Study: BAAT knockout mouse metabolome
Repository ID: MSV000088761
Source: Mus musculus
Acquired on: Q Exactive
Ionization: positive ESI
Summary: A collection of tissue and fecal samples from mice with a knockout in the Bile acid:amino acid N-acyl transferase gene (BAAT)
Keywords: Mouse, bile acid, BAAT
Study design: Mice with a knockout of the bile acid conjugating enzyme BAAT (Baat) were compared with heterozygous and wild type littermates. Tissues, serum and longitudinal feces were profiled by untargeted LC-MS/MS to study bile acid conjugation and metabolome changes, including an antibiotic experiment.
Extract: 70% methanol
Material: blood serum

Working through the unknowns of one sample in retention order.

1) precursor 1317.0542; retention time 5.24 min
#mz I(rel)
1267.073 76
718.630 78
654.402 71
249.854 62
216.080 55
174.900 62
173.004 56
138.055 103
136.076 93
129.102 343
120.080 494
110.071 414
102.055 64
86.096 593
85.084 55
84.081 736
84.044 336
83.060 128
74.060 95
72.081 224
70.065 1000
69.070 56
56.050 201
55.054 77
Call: By mass alone: 138.055 C7H8NO2+, 136.076 C8H10NO+, 129.102 C6H13N2O+, 120.080 C8H10N+, 110.071 C5H8N3+, 102.055 C4H8NO2+, 86.096 C5H12N+, 84.081 C5H10N+, 84.044 C4H6NO+, 83.060 C4H7N2+, 74.060 C3H8NO+, 72.081 C4H10N+, 70.065 C4H8N+, 69.070 C5H9+, 56.050 C3H6N+, 55.054 C4H7+. Commonly read as 120.080 (phenylalanine immonium), 110.071 (histidine immonium), 86.096 (leucine or isoleucine immonium), though other structures fit. No formula scored well. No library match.

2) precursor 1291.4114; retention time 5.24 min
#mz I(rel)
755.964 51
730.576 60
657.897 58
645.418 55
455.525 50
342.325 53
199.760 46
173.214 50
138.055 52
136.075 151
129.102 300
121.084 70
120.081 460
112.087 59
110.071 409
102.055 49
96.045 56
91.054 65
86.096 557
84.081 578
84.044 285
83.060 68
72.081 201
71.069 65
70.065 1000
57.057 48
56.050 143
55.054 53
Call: By mass alone: 138.055 C7H8NO2+, 136.075 C8H10NO+, 129.102 C6H13N2O+, 120.081 C8H10N+, 112.087 C5H10N3+, 110.071 C5H8N3+, 96.045 C5H6NO+, 91.054 C7H7+, 86.096 C5H12N+, 84.081 C5H10N+, 84.044 C4H6NO+, 83.060 C4H7N2+, 72.081 C4H10N+, 70.065 C4H8N+, 56.050 C3H6N+, 55.054 C4H7+. Commonly read as 136.075 (tyrosine immonium), 120.081 (phenylalanine immonium), 110.071 (histidine immonium), though other structures fit. No formula scored well. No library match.

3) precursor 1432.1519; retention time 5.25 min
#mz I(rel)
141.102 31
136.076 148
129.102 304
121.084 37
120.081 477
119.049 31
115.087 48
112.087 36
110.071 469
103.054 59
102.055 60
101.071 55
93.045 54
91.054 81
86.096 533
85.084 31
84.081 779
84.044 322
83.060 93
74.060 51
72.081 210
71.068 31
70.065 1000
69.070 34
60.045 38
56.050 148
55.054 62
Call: By mass alone: 136.076 C8H10NO+, 129.102 C6H13N2O+, 120.081 C8H10N+, 110.071 C5H8N3+, 103.054 C8H7+, 102.055 C4H8NO2+, 101.071 C4H9N2O+, 93.045 C5H5N2+, 91.054 C7H7+, 86.096 C5H12N+, 84.081 C5H10N+, 84.044 C4H6NO+, 83.060 C4H7N2+, 74.060 C3H8NO+, 72.081 C4H10N+, 70.065 C4H8N+, 56.050 C3H6N+, 55.054 C4H7+. Commonly read as 120.081 (phenylalanine immonium), 110.071 (histidine immonium), 86.096 (leucine or isoleucine immonium), though other structures fit. No formula scored well. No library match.

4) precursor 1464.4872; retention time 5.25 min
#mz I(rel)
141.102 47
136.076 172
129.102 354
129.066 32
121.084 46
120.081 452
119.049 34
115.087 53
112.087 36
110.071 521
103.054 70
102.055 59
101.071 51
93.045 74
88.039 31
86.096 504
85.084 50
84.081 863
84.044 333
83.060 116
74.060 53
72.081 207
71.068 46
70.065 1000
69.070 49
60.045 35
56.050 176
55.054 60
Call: By mass alone: 136.076 C8H10NO+, 129.102 C6H13N2O+, 120.081 C8H10N+, 115.087 C5H11N2O+, 110.071 C5H8N3+, 103.054 C8H7+, 102.055 C4H8NO2+, 101.071 C4H9N2O+, 93.045 C5H5N2+, 86.096 C5H12N+, 84.081 C5H10N+, 84.044 C4H6NO+, 83.060 C4H7N2+, 74.060 C3H8NO+, 72.081 C4H10N+, 70.065 C4H8N+, 56.050 C3H6N+, 55.054 C4H7+. Commonly read as 136.076 (tyrosine immonium), 120.081 (phenylalanine immonium), 110.071 (histidine immonium), though other structures fit. No formula scored well. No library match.

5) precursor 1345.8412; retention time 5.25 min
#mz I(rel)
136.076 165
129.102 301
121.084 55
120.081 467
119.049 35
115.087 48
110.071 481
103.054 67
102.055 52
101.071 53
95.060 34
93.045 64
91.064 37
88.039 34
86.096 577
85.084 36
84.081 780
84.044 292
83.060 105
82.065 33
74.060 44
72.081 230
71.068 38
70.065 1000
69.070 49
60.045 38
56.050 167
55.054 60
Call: By mass alone: 136.076 C8H10NO+, 129.102 C6H13N2O+, 120.081 C8H10N+, 110.071 C5H8N3+, 103.054 C8H7+, 102.055 C4H8NO2+, 101.071 C4H9N2O+, 93.045 C5H5N2+, 86.096 C5H12N+, 84.081 C5H10N+, 84.044 C4H6NO+, 83.060 C4H7N2+, 72.081 C4H10N+, 70.065 C4H8N+, 56.050 C3H6N+, 55.054 C4H7+. Commonly read as 136.076 (tyrosine immonium), 120.081 (phenylalanine immonium), 110.071 (histidine immonium), though other structures fit. No formula scored well. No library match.

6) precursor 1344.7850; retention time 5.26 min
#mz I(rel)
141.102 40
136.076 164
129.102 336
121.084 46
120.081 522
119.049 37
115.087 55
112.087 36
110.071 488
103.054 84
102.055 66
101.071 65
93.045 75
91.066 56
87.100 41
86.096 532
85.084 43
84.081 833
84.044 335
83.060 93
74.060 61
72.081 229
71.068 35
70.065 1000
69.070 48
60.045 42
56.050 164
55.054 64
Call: By mass alone: 136.076 C8H10NO+, 129.102 C6H13N2O+, 120.081 C8H10N+, 115.087 C5H11N2O+, 110.071 C5H8N3+, 103.054 C8H7+, 102.055 C4H8NO2+, 101.071 C4H9N2O+, 93.045 C5H5N2+, 86.096 C5H12N+, 84.081 C5H10N+, 84.044 C4H6NO+, 83.060 C4H7N2+, 74.060 C3H8NO+, 72.081 C4H10N+, 70.065 C4H8N+, 56.050 C3H6N+, 55.054 C4H7+. Commonly read as 136.076 (tyrosine immonium), 120.081 (phenylalanine immonium), 110.071 (histidine immonium), though other structures fit. No formula scored well. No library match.

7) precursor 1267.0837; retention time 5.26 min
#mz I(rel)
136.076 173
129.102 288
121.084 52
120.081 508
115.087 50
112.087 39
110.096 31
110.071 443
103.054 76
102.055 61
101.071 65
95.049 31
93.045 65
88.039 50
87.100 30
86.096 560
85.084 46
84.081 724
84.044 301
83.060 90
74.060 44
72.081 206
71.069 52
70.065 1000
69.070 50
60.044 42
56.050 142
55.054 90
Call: By mass alone: 136.076 C8H10NO+, 129.102 C6H13N2O+, 120.081 C8H10N+, 110.071 C5H8N3+, 103.054 C8H7+, 102.055 C4H8NO2+, 101.071 C4H9N2O+, 93.045 C5H5N2+, 86.096 C5H12N+, 84.081 C5H10N+, 84.044 C4H6NO+, 83.060 C4H7N2+, 72.081 C4H10N+, 70.065 C4H8N+, 69.070 C5H9+, 56.050 C3H6N+, 55.054 C4H7+. Commonly read as 136.076 (tyrosine immonium), 120.081 (phenylalanine immonium), 110.071 (histidine immonium), though other structures fit. No formula scored well. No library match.

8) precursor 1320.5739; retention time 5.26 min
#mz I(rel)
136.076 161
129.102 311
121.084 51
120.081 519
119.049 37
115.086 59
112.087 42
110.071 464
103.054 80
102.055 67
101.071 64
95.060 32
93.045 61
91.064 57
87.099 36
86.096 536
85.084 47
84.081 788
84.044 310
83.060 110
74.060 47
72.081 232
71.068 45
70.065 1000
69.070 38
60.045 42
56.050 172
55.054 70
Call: By mass alone: 136.076 C8H10NO+, 129.102 C6H13N2O+, 120.081 C8H10N+, 115.086 C5H11N2O+, 110.071 C5H8N3+, 103.054 C8H7+, 102.055 C4H8NO2+, 101.071 C4H9N2O+, 93.045 C5H5N2+, 86.096 C5H12N+, 84.081 C5H10N+, 84.044 C4H6NO+, 83.060 C4H7N2+, 72.081 C4H10N+, 70.065 C4H8N+, 56.050 C3H6N+, 55.054 C4H7+. Commonly read as 136.076 (tyrosine immonium), 120.081 (phenylalanine immonium), 110.071 (histidine immonium), though other structures fit. No formula scored well. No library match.

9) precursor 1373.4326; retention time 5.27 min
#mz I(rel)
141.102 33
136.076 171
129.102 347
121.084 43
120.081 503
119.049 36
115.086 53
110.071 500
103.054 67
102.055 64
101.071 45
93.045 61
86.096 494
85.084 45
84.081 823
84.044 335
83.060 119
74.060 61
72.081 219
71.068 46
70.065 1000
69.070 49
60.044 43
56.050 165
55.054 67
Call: By mass alone: 136.076 C8H10NO+, 129.102 C6H13N2O+, 120.081 C8H10N+, 115.086 C5H11N2O+, 110.071 C5H8N3+, 103.054 C8H7+, 102.055 C4H8NO2+, 93.045 C5H5N2+, 86.096 C5H12N+, 84.081 C5H10N+, 84.044 C4H6NO+, 83.060 C4H7N2+, 74.060 C3H8NO+, 72.081 C4H10N+, 70.065 C4H8N+, 56.050 C3H6N+, 55.054 C4H7+. Commonly read as 136.076 (tyrosine immonium), 120.081 (phenylalanine immonium), 110.071 (histidine immonium), though other structures fit. No formula scored well. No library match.

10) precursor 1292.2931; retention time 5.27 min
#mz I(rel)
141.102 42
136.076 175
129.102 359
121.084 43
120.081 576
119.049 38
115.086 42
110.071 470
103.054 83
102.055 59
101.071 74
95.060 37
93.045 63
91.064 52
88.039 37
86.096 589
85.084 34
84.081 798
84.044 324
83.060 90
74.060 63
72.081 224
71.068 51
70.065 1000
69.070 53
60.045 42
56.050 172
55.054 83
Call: By mass alone: 136.076 C8H10NO+, 129.102 C6H13N2O+, 120.081 C8H10N+, 110.071 C5H8N3+, 103.054 C8H7+, 102.055 C4H8NO2+, 101.071 C4H9N2O+, 93.045 C5H5N2+, 86.096 C5H12N+, 84.081 C5H10N+, 84.044 C4H6NO+, 83.060 C4H7N2+, 74.060 C3H8NO+, 72.081 C4H10N+, 70.065 C4H8N+, 69.070 C5H9+, 56.050 C3H6N+, 55.054 C4H7+. Commonly read as 136.076 (tyrosine immonium), 120.081 (phenylalanine immonium), 110.071 (histidine immonium), though other structures fit. No formula scored well. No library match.

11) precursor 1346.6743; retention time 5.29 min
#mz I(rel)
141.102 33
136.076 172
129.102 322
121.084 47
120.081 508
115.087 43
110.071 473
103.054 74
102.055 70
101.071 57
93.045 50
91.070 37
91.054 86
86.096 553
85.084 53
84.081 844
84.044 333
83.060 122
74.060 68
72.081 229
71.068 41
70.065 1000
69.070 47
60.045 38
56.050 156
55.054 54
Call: By mass alone: 136.076 C8H10NO+, 129.102 C6H13N2O+, 120.081 C8H10N+, 110.071 C5H8N3+, 103.054 C8H7+, 102.055 C4H8NO2+, 101.071 C4H9N2O+, 93.045 C5H5N2+, 91.054 C7H7+, 86.096 C5H12N+, 84.081 C5H10N+, 84.044 C4H6NO+, 83.060 C4H7N2+, 74.060 C3H8NO+, 72.081 C4H10N+, 70.065 C4H8N+, 56.050 C3H6N+, 55.054 C4H7+. Commonly read as 136.076 (tyrosine immonium), 120.081 (phenylalanine immonium), 110.071 (histidine immonium), though other structures fit. No formula scored well. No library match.

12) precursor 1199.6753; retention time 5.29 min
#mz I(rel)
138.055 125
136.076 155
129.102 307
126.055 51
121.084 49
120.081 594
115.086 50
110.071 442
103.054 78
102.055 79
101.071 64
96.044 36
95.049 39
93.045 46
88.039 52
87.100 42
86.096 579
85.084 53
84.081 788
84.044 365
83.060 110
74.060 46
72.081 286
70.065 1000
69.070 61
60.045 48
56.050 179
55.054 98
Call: By mass alone: 138.055 C7H8NO2+, 136.076 C8H10NO+, 129.102 C6H13N2O+, 126.055 C6H8NO2+, 120.081 C8H10N+, 110.071 C5H8N3+, 103.054 C8H7+, 102.055 C4H8NO2+, 101.071 C4H9N2O+, 88.039 C3H6NO2+, 86.096 C5H12N+, 84.081 C5H10N+, 84.044 C4H6NO+, 83.060 C4H7N2+, 72.081 C4H10N+, 70.065 C4H8N+, 69.070 C5H9+, 56.050 C3H6N+, 55.054 C4H7+. Commonly read as 136.076 (tyrosine immonium), 120.081 (phenylalanine immonium), 110.071 (histidine immonium), though other structures fit. No formula scored well. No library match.

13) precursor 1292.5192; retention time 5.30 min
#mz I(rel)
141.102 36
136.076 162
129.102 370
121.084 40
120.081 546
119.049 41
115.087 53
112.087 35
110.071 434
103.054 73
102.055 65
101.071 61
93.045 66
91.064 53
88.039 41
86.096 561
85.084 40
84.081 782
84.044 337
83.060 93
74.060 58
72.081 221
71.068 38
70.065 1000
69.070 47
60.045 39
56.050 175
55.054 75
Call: By mass alone: 136.076 C8H10NO+, 129.102 C6H13N2O+, 120.081 C8H10N+, 115.087 C5H11N2O+, 110.071 C5H8N3+, 103.054 C8H7+, 102.055 C4H8NO2+, 101.071 C4H9N2O+, 93.045 C5H5N2+, 86.096 C5H12N+, 84.081 C5H10N+, 84.044 C4H6NO+, 83.060 C4H7N2+, 74.060 C3H8NO+, 72.081 C4H10N+, 70.065 C4H8N+, 56.050 C3H6N+, 55.054 C4H7+. Commonly read as 136.076 (tyrosine immonium), 120.081 (phenylalanine immonium), 110.071 (histidine immonium), though other structures fit. No formula scored well. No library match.

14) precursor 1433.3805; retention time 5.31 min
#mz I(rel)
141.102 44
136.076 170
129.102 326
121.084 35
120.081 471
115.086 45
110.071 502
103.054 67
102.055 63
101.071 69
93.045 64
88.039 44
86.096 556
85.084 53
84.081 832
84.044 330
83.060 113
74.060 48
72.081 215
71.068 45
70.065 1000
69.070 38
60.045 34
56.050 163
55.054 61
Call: By mass alone: 136.076 C8H10NO+, 129.102 C6H13N2O+, 120.081 C8H10N+, 110.071 C5H8N3+, 103.054 C8H7+, 102.055 C4H8NO2+, 101.071 C4H9N2O+, 93.045 C5H5N2+, 86.096 C5H12N+, 84.081 C5H10N+, 84.044 C4H6NO+, 83.060 C4H7N2+, 72.081 C4H10N+, 70.065 C4H8N+, 56.050 C3H6N+, 55.054 C4H7+. Commonly read as 136.076 (tyrosine immonium), 120.081 (phenylalanine immonium), 110.071 (histidine immonium), though other structures fit. No formula scored well. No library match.

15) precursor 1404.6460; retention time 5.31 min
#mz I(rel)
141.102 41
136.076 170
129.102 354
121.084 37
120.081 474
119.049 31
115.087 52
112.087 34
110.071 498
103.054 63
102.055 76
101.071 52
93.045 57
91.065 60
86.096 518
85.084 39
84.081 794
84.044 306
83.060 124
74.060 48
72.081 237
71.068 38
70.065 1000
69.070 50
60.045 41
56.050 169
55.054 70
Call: By mass alone: 136.076 C8H10NO+, 129.102 C6H13N2O+, 120.081 C8H10N+, 115.087 C5H11N2O+, 110.071 C5H8N3+, 103.054 C8H7+, 102.055 C4H8NO2+, 101.071 C4H9N2O+, 93.045 C5H5N2+, 86.096 C5H12N+, 84.081 C5H10N+, 84.044 C4H6NO+, 83.060 C4H7N2+, 72.081 C4H10N+, 70.065 C4H8N+, 56.050 C3H6N+, 55.054 C4H7+. Commonly read as 136.076 (tyrosine immonium), 120.081 (phenylalanine immonium), 110.071 (histidine immonium), though other structures fit. No formula scored well. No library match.

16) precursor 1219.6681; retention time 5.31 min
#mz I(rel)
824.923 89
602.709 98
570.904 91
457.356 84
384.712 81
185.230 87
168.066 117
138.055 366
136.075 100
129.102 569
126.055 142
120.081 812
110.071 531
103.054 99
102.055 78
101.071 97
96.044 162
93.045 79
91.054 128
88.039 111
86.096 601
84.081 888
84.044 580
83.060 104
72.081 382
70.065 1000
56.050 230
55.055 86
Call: By mass alone: 138.055 C7H8NO2+, 136.075 C8H10NO+, 129.102 C6H13N2O+, 126.055 C6H8NO2+, 120.081 C8H10N+, 110.071 C5H8N3+, 103.054 C8H7+, 102.055 C4H8NO2+, 101.071 C4H9N2O+, 96.044 C5H6NO+, 93.045 C5H5N2+, 91.054 C7H7+, 88.039 C3H6NO2+, 86.096 C5H12N+, 84.081 C5H10N+, 84.044 C4H6NO+, 83.060 C4H7N2+, 72.081 C4H10N+, 70.065 C4H8N+, 56.050 C3H6N+, 55.055 C4H7+. Commonly read as 120.081 (phenylalanine immonium), 110.071 (histidine immonium), 86.096 (leucine or isoleucine immonium), though other structures fit. No formula scored well. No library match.

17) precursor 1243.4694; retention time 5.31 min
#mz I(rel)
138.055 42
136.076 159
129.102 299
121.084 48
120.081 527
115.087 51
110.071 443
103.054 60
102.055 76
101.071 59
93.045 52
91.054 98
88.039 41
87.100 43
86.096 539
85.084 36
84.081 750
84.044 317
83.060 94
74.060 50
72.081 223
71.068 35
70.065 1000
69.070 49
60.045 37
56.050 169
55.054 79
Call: By mass alone: 136.076 C8H10NO+, 129.102 C6H13N2O+, 120.081 C8H10N+, 115.087 C5H11N2O+, 110.071 C5H8N3+, 103.054 C8H7+, 102.055 C4H8NO2+, 101.071 C4H9N2O+, 93.045 C5H5N2+, 91.054 C7H7+, 86.096 C5H12N+, 84.081 C5H10N+, 84.044 C4H6NO+, 83.060 C4H7N2+, 72.081 C4H10N+, 70.065 C4H8N+, 56.050 C3H6N+, 55.054 C4H7+. Commonly read as 136.076 (tyrosine immonium), 120.081 (phenylalanine immonium), 110.071 (histidine immonium), though other structures fit. No formula scored well. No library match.

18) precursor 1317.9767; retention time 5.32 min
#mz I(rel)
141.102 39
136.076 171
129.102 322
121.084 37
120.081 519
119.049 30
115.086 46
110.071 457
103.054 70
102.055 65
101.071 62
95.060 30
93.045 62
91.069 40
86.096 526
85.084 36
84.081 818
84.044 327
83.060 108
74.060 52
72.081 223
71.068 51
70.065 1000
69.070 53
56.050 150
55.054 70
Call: By mass alone: 136.076 C8H10NO+, 129.102 C6H13N2O+, 120.081 C8H10N+, 110.071 C5H8N3+, 103.054 C8H7+, 102.055 C4H8NO2+, 101.071 C4H9N2O+, 93.045 C5H5N2+, 86.096 C5H12N+, 84.081 C5H10N+, 84.044 C4H6NO+, 83.060 C4H7N2+, 74.060 C3H8NO+, 72.081 C4H10N+, 70.065 C4H8N+, 69.070 C5H9+, 56.050 C3H6N+, 55.054 C4H7+. Commonly read as 136.076 (tyrosine immonium), 120.081 (phenylalanine immonium), 110.071 (histidine immonium), though other structures fit. No formula scored well. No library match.

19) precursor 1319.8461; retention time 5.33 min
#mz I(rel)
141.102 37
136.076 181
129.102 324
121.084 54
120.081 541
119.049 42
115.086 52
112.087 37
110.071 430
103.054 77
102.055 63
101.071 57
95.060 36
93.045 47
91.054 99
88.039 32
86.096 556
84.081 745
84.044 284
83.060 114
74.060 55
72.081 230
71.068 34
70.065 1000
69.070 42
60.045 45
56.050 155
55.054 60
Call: By mass alone: 136.076 C8H10NO+, 129.102 C6H13N2O+, 120.081 C8H10N+, 115.086 C5H11N2O+, 110.071 C5H8N3+, 103.054 C8H7+, 102.055 C4H8NO2+, 101.071 C4H9N2O+, 91.054 C7H7+, 86.096 C5H12N+, 84.081 C5H10N+, 84.044 C4H6NO+, 83.060 C4H7N2+, 74.060 C3H8NO+, 72.081 C4H10N+, 70.065 C4H8N+, 56.050 C3H6N+, 55.054 C4H7+. Commonly read as 136.076 (tyrosine immonium), 120.081 (phenylalanine immonium), 110.071 (histidine immonium), though other structures fit. No formula scored well. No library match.
